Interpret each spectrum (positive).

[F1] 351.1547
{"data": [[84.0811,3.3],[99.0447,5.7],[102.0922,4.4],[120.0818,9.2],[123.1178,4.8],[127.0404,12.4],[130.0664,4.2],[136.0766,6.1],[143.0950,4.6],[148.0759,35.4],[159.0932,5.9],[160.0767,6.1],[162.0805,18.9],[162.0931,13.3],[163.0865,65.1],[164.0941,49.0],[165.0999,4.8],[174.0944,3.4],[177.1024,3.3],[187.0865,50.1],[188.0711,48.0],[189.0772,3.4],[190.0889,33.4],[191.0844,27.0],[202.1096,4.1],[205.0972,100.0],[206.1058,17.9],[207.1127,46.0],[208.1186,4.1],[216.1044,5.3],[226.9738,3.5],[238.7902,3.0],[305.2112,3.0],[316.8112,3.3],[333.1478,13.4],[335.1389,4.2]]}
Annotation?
Losses from the precursor: C6H10O4 to 205.0972, C8H13NO5 to 148.0759. Small ions: 99.0447 C5H7O2+. No formula scored well. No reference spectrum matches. It comes off at 2.5 min.

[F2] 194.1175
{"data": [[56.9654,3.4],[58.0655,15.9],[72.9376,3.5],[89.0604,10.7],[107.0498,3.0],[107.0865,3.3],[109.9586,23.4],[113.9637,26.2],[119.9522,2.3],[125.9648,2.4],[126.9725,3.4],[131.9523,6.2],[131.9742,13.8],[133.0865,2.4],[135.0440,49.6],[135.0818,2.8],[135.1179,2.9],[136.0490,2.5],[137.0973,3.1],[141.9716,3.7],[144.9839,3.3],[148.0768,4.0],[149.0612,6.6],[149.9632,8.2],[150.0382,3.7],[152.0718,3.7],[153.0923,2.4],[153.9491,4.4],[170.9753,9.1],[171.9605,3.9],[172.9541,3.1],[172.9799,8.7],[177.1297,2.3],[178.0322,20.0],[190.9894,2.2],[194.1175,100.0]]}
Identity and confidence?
Composition C11H16NO2+; not identified further. It comes off at 2.5 min.

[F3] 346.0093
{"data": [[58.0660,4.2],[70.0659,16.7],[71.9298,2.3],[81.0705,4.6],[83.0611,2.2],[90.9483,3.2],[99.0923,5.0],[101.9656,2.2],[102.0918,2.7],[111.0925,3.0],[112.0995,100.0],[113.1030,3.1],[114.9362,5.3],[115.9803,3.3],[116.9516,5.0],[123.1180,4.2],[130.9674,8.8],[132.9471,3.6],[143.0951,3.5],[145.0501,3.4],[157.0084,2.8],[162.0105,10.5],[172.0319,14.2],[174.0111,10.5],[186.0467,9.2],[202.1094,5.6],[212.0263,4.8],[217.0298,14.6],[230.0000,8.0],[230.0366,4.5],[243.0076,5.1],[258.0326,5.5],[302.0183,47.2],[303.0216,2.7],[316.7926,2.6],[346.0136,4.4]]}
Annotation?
Reads as iron adduct ion (FeC10H14N2O8+). This scan alone may not settle the call. Confidence 0.68. It comes off at 2.5 min.

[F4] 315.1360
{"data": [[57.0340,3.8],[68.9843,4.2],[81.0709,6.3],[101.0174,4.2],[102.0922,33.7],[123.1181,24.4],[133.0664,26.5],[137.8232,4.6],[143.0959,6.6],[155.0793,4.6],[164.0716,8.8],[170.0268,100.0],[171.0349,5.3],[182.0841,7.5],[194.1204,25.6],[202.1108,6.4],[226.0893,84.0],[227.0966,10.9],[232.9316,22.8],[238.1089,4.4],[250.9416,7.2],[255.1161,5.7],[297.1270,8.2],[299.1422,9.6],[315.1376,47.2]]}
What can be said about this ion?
Tentative composition C20H20NaO2+. This ion alone may not settle the call. Some main peaks are unassigned, so the spectrum may be mixed. It comes off at 2.6 min.

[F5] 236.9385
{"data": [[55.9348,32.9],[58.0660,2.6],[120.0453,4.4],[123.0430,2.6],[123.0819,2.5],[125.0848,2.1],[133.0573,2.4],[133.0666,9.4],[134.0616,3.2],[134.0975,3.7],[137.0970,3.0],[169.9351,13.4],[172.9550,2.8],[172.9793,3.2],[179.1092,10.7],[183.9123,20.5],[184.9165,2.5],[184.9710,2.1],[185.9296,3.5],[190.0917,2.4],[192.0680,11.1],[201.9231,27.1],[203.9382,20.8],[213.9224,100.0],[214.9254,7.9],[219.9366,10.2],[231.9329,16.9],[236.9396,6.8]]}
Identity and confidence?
Likely inorganic or metal-containing ion. Confidence 0.80. It comes off at 2.6 min.

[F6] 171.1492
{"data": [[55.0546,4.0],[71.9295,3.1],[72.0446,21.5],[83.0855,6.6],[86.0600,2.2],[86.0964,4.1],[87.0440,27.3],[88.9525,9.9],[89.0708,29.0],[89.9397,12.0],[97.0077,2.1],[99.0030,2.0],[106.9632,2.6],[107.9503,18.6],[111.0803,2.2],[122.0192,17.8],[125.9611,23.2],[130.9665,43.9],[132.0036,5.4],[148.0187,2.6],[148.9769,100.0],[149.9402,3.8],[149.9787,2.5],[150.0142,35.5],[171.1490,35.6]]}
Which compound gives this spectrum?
Tentative composition C9H19N2O+. This scan alone may not settle the call. Some main peaks are unassigned, so the spectrum may be mixed. It comes off at 2.7 min.

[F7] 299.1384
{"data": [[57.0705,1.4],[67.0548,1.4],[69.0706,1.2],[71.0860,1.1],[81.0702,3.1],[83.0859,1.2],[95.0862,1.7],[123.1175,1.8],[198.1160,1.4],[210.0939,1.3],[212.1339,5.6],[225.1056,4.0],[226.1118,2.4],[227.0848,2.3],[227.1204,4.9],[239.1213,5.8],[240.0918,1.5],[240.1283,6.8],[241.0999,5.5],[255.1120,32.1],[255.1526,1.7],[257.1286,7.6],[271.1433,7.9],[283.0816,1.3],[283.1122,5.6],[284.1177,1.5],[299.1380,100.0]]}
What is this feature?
Tentative composition C17H19N2O3+. Confidence 0.90. It comes off at 2.7 min.
Annotated peaks: 57.0705 = C4H9+ | 67.0548 = C5H7+ | 81.0702 = C6H9+ | 95.0862 = C7H11+ | 123.1175 = C9H15+ (C8H4N2O3 lost) | 255.1120 = C15H15N2O2+ (C2H4O lost) | 257.1286 = C15H17N2O2+ (C2H2O lost) | 271.1433 = C16H19N2O2+ (CO lost) | 299.1380 = precursor

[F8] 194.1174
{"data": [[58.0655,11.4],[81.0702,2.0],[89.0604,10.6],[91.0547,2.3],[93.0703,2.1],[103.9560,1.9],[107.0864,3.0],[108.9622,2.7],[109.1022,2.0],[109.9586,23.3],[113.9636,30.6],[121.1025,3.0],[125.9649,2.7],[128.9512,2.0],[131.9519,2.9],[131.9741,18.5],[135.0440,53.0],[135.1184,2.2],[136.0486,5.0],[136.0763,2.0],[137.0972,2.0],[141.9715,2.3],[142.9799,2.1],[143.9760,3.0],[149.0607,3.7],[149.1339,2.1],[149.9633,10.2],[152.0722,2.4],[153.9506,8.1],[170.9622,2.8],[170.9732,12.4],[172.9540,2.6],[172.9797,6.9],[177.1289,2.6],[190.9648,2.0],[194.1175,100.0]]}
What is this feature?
Tentative composition C11H16NO2+. It comes off at 2.7 min.

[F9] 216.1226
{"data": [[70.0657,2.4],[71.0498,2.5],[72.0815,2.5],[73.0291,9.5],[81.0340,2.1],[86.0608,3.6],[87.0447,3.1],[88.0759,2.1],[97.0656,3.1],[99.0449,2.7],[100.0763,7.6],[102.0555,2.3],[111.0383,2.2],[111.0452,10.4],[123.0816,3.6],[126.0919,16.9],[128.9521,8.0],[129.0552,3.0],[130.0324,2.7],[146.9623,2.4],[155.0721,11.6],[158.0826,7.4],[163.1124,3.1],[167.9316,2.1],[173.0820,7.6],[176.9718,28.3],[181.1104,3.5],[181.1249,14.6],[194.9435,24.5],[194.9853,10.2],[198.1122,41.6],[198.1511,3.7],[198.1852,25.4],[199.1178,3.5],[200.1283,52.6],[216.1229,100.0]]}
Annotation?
Tentative composition C10H18NO4+. This scan alone may not settle the call. It comes off at 2.7 min.

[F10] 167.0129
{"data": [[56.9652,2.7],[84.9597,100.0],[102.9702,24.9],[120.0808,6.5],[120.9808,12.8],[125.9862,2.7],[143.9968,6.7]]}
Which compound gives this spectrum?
Likely inorganic or metal-containing ion. Confidence 0.80. It comes off at 2.8 min.

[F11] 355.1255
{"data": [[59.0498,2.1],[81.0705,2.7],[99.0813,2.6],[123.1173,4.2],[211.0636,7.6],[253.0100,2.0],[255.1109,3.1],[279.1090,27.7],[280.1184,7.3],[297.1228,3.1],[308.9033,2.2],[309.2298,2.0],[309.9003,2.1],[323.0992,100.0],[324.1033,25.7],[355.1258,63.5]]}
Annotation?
Ion C17H20N2NaO5+, likely [M+Na]+ of C17H20N2O5; structure open. Confidence 0.72. It comes off at 2.8 min.
Annotated peaks: 123.1173 = C9H15+ | 279.1090 = C15H16N2NaO2+ (C2H4O3 lost) | 280.1184 = C14H18NO5+ (C3H2NNa lost) | 323.0992 = C16H16N2NaO4+ (CH4O lost) | 355.1258 = precursor

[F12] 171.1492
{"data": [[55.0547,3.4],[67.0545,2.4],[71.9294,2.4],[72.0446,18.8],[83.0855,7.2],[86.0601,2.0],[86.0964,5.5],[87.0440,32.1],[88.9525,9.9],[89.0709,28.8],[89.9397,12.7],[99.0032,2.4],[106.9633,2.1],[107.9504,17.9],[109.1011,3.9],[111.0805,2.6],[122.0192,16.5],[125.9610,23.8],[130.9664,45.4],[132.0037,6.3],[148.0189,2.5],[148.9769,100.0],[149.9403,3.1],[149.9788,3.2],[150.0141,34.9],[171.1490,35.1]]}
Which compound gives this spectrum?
Tentative composition C9H19N2O+. This scan alone may not settle the call. Some main peaks are unassigned, so the spectrum may be mixed. It comes off at 2.9 min.

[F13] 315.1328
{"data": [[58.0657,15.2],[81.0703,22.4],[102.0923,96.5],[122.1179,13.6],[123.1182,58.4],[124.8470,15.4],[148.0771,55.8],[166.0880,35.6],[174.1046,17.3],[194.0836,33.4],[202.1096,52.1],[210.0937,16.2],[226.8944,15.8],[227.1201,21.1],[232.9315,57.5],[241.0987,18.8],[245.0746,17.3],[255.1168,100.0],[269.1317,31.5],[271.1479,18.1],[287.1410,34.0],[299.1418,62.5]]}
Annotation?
Tentative composition C17H19N2O4+. This scan alone may not settle the call. It comes off at 2.9 min.

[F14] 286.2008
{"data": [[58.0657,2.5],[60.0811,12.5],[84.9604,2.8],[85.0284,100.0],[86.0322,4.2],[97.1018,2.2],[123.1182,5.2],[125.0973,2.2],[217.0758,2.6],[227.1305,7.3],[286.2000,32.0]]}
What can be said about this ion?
Tentative composition C15H28NO4+. Class: Fatty Acyls. This scan alone may not settle the call. Confidence 0.86. It comes off at 2.9 min.
Annotated peaks: 60.0811 = C3H10N+ | 85.0284 = C4H5O2+ | 286.2000 = precursor

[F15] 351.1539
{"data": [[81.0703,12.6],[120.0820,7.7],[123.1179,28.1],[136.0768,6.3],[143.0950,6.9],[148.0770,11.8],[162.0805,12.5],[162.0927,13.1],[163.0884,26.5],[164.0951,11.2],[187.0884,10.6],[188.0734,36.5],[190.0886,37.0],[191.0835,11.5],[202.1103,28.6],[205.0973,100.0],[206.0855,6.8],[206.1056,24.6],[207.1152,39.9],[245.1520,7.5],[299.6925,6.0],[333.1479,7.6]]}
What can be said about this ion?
Losses from the precursor: C6H10O4 to 205.0973. Small ions: 81.0703 C6H9+. No formula scored well. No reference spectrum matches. It comes off at 2.9 min.

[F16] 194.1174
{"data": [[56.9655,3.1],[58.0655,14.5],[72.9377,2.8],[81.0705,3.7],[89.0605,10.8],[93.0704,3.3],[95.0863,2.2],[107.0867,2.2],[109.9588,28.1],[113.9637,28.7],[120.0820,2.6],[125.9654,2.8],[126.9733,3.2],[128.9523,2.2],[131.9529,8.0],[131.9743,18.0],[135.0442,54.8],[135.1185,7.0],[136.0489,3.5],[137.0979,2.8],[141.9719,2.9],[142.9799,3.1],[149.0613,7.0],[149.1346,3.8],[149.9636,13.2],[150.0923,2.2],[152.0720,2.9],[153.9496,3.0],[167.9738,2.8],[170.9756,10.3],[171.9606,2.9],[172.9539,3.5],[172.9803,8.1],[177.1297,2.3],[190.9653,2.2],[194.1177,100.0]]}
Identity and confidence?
Tentative composition C11H16NO2+. It comes off at 2.9 min.

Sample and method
Organism or sample type: Homo sapiens
Acquired on: Q Exactive
Preparation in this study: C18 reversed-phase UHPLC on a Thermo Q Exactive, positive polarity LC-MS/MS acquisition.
Material: blood plasma
Method: C18 RP-UHPLC, positive mode, Q Exactive
Data set: ONR HumanStudy
Repository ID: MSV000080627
